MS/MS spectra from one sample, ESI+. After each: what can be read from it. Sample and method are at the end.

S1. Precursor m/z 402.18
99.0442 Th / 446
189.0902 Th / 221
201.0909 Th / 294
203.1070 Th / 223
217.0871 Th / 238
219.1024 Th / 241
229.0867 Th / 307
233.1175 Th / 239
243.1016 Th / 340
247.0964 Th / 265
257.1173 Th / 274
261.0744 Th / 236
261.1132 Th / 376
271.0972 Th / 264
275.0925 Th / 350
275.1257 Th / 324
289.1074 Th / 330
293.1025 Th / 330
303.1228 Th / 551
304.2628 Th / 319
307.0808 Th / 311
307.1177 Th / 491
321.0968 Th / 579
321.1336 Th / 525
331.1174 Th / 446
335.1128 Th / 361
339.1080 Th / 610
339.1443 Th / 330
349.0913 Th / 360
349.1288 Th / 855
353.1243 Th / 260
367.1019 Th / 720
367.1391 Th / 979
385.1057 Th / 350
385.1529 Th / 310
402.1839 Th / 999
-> Likely metal adduct ion. Confidence 0.85. RT 225 s.

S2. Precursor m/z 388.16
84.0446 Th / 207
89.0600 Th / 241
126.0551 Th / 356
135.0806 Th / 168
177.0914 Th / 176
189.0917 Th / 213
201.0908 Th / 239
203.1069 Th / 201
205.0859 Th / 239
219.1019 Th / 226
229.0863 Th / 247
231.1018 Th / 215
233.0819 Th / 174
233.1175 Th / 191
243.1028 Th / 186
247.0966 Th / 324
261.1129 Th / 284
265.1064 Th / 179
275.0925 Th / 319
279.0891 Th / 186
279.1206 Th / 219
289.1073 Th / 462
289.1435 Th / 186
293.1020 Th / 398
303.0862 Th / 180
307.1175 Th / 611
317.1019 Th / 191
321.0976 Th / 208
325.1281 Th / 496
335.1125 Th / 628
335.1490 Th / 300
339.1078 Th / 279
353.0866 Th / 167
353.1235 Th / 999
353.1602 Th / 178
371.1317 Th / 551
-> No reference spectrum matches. No formula scored well. Small ions: 135.0806 C9H11O+, 126.0551 C6H8NO2+, 89.0600 C4H9O2+, 84.0446 C4H6NO+. Often a marker: 89.0600 (polyethylene glycol unit), 84.0446 (glutamate or glutamine fragment); isomers are possible. RT 224 s.

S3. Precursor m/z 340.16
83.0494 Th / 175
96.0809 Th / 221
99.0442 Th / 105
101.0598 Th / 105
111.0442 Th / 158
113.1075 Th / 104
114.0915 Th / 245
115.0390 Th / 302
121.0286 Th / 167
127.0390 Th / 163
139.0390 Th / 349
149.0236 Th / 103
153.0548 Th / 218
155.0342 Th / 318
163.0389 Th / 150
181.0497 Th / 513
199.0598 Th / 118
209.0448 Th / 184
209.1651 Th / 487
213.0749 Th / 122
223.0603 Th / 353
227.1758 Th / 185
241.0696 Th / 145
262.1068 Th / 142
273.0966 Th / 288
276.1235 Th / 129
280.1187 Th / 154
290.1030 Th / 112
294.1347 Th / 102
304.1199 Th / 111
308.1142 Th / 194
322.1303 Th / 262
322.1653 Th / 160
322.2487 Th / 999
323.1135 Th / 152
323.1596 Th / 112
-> Best ion formula, uncertain: C16H23N2O6+. What was isolated is the M+1 isotope of that ion. Confidence 0.55. RT 225 s.

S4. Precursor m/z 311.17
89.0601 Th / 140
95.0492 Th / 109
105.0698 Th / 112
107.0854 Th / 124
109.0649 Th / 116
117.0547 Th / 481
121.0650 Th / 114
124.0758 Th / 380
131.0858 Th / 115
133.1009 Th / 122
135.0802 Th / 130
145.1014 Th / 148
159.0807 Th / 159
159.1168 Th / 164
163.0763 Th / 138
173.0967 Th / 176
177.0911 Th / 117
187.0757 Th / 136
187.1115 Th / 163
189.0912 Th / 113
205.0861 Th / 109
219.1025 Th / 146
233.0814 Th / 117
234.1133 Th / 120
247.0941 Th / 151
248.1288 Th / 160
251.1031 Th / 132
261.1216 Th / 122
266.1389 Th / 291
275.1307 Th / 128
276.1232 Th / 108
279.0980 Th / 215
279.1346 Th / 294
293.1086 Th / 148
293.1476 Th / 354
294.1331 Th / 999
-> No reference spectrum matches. No formula scored well. Small ions: 124.0758 C7H10NO+, 117.0547 C5H9O3+, 109.0649 C7H9O+, 107.0854 C8H11+, 105.0698 C8H9+, 95.0492 C6H7O+, 89.0601 C4H9O2+. RT 227 s.

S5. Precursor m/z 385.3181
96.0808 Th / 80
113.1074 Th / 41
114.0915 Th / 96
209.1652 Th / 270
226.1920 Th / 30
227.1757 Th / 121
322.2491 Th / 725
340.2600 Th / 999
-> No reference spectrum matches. No formula scored well. Small ions: 114.0915 C6H12NO+, 96.0808 C6H10N+. RT 222 s.

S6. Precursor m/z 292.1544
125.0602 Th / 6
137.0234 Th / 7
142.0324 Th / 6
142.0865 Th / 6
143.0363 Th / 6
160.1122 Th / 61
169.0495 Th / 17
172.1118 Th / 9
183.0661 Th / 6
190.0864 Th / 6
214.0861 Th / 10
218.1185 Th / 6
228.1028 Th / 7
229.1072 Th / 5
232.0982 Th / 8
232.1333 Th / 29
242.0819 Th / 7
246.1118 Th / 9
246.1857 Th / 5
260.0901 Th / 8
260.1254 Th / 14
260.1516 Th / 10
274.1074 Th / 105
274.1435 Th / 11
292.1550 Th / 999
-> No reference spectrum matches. No formula scored well. Small ions: 172.1118 C12H14N+, 160.1122 C11H14N+, 142.0865 C7H12NO2+, 125.0602 C7H9O2+. RT 224 s.

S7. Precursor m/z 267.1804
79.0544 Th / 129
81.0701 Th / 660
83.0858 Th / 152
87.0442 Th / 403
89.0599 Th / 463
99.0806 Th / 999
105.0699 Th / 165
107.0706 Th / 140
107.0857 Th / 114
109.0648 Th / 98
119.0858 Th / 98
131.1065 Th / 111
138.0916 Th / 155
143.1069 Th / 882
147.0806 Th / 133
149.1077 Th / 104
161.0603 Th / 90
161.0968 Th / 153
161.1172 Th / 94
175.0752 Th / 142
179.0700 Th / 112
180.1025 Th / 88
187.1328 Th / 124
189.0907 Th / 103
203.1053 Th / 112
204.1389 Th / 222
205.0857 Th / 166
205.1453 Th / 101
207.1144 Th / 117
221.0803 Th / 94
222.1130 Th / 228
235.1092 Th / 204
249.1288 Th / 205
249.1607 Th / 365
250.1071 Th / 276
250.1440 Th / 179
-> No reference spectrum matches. No formula scored well. Small ions: 149.1077 C9H13N2+, 138.0916 C8H12NO+, 107.0706 C4H11O3+, 89.0599 C4H9O2+. Often a marker: 89.0599 (polyethylene glycol unit); isomers are possible. RT 226 s.

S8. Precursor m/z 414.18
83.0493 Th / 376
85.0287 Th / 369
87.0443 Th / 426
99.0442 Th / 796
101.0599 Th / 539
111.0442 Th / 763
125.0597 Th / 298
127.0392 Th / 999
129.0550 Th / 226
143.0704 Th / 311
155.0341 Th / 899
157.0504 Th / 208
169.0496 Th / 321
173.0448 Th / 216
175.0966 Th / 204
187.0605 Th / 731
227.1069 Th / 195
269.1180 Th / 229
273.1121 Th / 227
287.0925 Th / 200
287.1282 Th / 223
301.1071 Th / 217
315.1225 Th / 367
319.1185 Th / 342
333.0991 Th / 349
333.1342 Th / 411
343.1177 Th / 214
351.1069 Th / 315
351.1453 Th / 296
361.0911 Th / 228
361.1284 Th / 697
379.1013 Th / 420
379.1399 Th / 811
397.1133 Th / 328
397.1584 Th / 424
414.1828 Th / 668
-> Likely metal adduct ion. A better scan would help confirm this. Confidence 0.73. RT 225 s.

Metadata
Species named by the depositors: Coral reef
Sample: setting: coral reef, Mo'orea (mesocosm incubation); material: seawater exudate (dissolved organic matter)
Data set: IIN - Coral Reef Metabolites Moorea
